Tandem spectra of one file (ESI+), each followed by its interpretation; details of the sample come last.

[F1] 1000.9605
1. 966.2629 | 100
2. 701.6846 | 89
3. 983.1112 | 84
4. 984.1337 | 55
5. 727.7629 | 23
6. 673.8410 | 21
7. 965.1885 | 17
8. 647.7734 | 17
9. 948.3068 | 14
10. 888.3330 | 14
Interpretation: Best ion formula, uncertain: C65H126NO5+. Observed at 4475 s.

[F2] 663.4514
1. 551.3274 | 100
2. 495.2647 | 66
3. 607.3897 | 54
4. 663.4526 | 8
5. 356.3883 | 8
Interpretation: Tentatively Tris(2,4-di-tert-butylphenyl)phosphate, CC(C)(C)c1ccc(OP(=O)(Oc2ccc(C(C)(C)C)cc2C(C)(C)C)Oc2ccc(C(C)(C)C)cc2C(C)(C)C)c(C(C)(C)C)c1 (C42H63O4P, [M+H]+). Confidence 0.54. Observed at 4490 s.
Chance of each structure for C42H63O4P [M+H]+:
  Tris(2,4-di-tert-butylphenyl)phosphate, CC(C)(C)c1ccc(OP(=O)(Oc2ccc(C(C)(C)C)cc2C(C)(C)C)Oc2ccc(C(C)(C)C)cc2C(C)(C)C)c(C(C)(C)C)c1, p=54%
  tris(3,5-ditert-butylphenyl) phosphate, CC(C)(C)c1cc(OP(=O)(Oc2cc(C(C)(C)C)cc(C(C)(C)C)c2)Oc2cc(C(C)(C)C)cc(C(C)(C)C)c2)cc(C(C)(C)C)c1, p=4%
  none of these, p=42%
Peak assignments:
  m/z 663.4526 precursor
  m/z 607.3897 C38H56O4P+ (loss of C4H8)
  m/z 551.3274 C34H48O4P+ (loss of C8H16)
  m/z 495.2647 C30H40O4P+ (loss of C12H24)

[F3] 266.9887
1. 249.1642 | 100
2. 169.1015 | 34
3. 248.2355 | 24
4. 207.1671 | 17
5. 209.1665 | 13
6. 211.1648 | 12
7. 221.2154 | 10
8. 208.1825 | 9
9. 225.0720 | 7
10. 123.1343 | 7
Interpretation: Reads as inorganic or metal-containing ion. A better scan would help confirm this. Confidence 0.78. Observed at 4495 s.

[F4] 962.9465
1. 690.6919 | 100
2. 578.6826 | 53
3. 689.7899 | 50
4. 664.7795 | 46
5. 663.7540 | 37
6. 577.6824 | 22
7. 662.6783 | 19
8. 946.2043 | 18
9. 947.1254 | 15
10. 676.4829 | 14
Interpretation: Best ion formula, uncertain: C62H124NO5+. A better scan would help confirm this. Observed at 4497 s.

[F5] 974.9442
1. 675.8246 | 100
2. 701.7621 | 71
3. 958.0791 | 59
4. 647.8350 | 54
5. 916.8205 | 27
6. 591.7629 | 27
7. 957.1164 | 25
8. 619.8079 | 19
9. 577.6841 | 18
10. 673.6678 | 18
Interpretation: Best ion formula, uncertain: C63H124NO5+. A better scan would help confirm this. Observed at 4472 s.

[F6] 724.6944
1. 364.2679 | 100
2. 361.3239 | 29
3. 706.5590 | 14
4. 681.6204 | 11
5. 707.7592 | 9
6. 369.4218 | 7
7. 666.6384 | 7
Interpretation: Best ion formula, uncertain: C49H90NO2+. A better scan would help confirm this. Some main peaks are unassigned, so the spectrum may be mixed. Observed at 4492 s.

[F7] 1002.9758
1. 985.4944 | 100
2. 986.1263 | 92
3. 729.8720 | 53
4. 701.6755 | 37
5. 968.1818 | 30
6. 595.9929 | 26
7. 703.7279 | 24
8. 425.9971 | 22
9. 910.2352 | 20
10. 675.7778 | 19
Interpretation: Best ion formula, uncertain: C65H128NO5+. Observed at 4506 s.

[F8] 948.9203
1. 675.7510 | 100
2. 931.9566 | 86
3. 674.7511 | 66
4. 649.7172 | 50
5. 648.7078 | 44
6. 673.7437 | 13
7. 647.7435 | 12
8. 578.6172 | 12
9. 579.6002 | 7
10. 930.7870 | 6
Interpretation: Best ion formula, uncertain: C61H120NO5+. What was isolated is the M+2 isotope of that ion. Observed at 4439 s.

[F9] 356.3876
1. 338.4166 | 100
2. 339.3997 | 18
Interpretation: Ion formula C23H50NO+; adduct and structure open. A better scan would help confirm this. Some main peaks are unassigned, so the spectrum may be mixed. Observed at 4440 s.

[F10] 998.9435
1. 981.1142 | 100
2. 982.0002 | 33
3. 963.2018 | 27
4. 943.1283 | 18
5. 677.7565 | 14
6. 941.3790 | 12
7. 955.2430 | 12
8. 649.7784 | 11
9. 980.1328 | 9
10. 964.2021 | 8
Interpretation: Best ion formula, uncertain: C65H124NO5+. A better scan would help confirm this. Observed at 4470 s.

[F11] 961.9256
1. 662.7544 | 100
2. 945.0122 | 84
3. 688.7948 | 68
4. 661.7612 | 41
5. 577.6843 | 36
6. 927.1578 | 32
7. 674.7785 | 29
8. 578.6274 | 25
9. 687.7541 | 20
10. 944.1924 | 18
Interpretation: Best ion formula, uncertain: C61H121N2O5+. Another ion of the same compound would help confirm this. Observed at 4449 s.

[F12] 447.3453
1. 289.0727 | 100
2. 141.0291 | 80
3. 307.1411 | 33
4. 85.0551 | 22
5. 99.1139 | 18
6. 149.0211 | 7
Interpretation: Best ion formula, uncertain: C28H47O4+. A better scan would help confirm this. Some main peaks are unassigned, so the spectrum may be mixed. Observed at 4456 s.

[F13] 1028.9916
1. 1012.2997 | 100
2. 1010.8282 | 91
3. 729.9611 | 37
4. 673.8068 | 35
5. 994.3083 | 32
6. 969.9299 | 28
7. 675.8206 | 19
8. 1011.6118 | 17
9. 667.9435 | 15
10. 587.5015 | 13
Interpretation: Best ion formula, uncertain: C67H130NO5+. A better scan would help confirm this. Observed at 4508 s.

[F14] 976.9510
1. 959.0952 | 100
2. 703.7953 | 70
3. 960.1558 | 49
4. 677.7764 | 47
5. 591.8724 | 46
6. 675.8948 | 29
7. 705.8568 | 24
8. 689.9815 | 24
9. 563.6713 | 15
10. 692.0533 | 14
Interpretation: Best ion formula, uncertain: C63H124NO5+. What was isolated is the M+2 isotope of that ion. Observed at 4474 s.

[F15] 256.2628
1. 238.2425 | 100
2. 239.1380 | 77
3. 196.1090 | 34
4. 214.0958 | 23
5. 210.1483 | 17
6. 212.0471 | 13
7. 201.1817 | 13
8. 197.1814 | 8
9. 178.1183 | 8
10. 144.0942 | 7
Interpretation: Best ion formula, uncertain: C16H34NO+. Some main peaks are unassigned, so the spectrum may be mixed. Observed at 4500 s.

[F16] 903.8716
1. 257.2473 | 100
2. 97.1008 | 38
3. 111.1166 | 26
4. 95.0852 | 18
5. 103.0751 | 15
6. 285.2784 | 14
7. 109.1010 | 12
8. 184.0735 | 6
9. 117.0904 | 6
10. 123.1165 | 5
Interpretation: Best ion formula, uncertain: C59H115O5+. Observed at 4445 s.
Peak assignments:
  m/z 285.2784 C18H37O2+
  m/z 257.2473 C16H33O2+
  m/z 123.1165 C9H15+
  m/z 117.0904 C6H13O2+
  m/z 111.1166 C8H15+
  m/z 109.1010 C8H13+
  m/z 103.0751 C5H11O2+
  m/z 97.1008 C7H13+
  m/z 95.0852 C7H11+

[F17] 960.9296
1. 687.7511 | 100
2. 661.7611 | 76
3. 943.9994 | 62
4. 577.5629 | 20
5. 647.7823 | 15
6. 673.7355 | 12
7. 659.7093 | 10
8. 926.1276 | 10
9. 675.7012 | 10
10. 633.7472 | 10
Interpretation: Best ion formula, uncertain: C62H122NO5+. A better scan would help confirm this. Observed at 4458 s.

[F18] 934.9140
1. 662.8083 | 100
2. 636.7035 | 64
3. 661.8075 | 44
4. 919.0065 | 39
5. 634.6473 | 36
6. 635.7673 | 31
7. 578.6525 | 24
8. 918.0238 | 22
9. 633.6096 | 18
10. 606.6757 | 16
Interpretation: Best ion formula, uncertain: C60H120NO5+. Observed at 4465 s.

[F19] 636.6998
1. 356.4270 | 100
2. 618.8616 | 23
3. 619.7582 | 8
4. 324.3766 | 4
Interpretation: Best ion formula, uncertain: C43H90NO+. Observed at 4483 s.

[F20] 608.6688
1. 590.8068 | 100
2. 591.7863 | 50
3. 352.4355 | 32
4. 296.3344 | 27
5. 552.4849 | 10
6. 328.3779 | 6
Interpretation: Reads as inorganic or metal-containing ion. Confidence 0.80. Observed at 4452 s.

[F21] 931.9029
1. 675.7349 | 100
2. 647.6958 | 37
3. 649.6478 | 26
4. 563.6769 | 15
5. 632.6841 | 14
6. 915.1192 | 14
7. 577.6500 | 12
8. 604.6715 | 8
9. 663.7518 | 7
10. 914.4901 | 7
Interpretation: Best ion formula, uncertain: C61H119O5+. Observed at 4485 s.
Peak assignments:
  m/z 675.7349 C47H95O+
  m/z 649.6478 C43H85O3+

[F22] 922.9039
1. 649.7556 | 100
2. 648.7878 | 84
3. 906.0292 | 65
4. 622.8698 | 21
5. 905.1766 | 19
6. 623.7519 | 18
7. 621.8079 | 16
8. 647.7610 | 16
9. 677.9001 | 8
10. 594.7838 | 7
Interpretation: Best ion formula, uncertain: C59H118NO5+. What was isolated is the M+2 isotope of that ion. Observed at 4443 s.

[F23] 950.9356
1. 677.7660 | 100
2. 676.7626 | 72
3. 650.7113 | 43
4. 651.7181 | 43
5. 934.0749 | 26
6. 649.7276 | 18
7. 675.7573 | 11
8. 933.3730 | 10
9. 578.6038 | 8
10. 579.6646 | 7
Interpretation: Best ion formula, uncertain: C61H122NO5+. What was isolated is the M+2 isotope of that ion. Observed at 4480 s.

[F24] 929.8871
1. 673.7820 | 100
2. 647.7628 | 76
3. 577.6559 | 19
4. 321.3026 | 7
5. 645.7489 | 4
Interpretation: Best ion formula, uncertain: C61H117O5+. A better scan would help confirm this. Observed at 4443 s.

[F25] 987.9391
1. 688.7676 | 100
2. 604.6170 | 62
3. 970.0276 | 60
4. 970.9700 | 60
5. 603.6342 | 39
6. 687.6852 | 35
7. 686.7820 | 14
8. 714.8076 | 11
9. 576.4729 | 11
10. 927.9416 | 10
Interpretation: Best ion formula, uncertain: C63H123N2O5+. Another ion of the same compound would help confirm this. Confidence 0.55. Observed at 4447 s.
Peak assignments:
  m/z 688.7676 C48H98N+
  m/z 576.4729 C36H64O5+•

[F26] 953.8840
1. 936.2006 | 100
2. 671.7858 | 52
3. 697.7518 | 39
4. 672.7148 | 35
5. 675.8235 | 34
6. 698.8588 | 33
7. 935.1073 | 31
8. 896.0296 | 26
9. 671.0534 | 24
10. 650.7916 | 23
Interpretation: Best ion formula, uncertain: C61H118NaO5+. Another ion of the same compound would help confirm this. Observed at 4493 s.

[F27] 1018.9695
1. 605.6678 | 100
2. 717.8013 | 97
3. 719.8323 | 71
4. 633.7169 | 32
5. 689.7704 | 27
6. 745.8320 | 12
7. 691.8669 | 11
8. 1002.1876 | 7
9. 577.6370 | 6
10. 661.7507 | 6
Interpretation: Best ion formula, uncertain: C65H128NO6+. A better scan would help confirm this. Observed at 4489 s.

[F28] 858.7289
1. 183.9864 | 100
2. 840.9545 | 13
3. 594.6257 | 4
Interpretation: Best ion formula, uncertain: C50H101NO7P+. A better scan would help confirm this. Observed at 4501 s.

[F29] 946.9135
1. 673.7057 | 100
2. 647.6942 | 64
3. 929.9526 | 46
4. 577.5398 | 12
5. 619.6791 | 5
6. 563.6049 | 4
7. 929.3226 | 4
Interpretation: Best ion formula, uncertain: C61H120NO5+. A better scan would help confirm this. Confidence 0.90. Observed at 4437 s.

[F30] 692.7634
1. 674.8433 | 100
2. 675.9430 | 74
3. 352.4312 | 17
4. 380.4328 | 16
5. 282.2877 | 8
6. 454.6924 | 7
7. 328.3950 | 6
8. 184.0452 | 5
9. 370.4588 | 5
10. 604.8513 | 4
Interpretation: Reads as inorganic or metal-containing ion. A better scan would help confirm this. Confidence 0.74. Observed at 4504 s.

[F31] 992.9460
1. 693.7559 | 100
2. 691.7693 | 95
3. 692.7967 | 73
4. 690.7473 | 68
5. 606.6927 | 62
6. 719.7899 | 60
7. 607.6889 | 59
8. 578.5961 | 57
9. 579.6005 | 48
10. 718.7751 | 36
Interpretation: Best ion formula, uncertain: C63H124NO6+. What was isolated is the M+2 isotope of that ion. Observed at 4459 s.

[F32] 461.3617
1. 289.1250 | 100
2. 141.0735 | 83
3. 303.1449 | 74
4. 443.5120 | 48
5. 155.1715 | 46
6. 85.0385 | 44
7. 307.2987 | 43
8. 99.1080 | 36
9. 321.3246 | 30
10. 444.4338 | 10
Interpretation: Best ion formula, uncertain: C29H49O4+. A better scan would help confirm this. Some main peaks are unassigned, so the spectrum may be mixed. Observed at 4502 s.

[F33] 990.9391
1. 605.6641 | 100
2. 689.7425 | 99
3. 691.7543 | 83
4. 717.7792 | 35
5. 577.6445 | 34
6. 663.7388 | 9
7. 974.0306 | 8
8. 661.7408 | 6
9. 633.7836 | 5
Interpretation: Best ion formula, uncertain: C63H124NO6+. Confidence 0.71. Observed at 4448 s.
Peak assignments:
  m/z 663.7388 C46H95O+

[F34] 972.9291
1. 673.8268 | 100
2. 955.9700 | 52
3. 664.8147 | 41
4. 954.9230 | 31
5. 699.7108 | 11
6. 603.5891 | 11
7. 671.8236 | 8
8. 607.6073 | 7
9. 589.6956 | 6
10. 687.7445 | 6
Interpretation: Ion C63H122NO5+, likely [M+H]+ of C63H121NO5; structure open. Observed at 4439 s.

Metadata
Species: Homo sapiens
Mass spectrometer: LTQ Orbitrap Velos
Study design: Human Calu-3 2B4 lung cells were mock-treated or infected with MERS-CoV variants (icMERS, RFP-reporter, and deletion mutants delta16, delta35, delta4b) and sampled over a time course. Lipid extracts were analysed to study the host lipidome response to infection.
Method: lipidomics, positive mode
Material: Calu-3 2B4 cells
Time: 12 hours
Treatment: MERS-CoV delta4b mutant infection
Project: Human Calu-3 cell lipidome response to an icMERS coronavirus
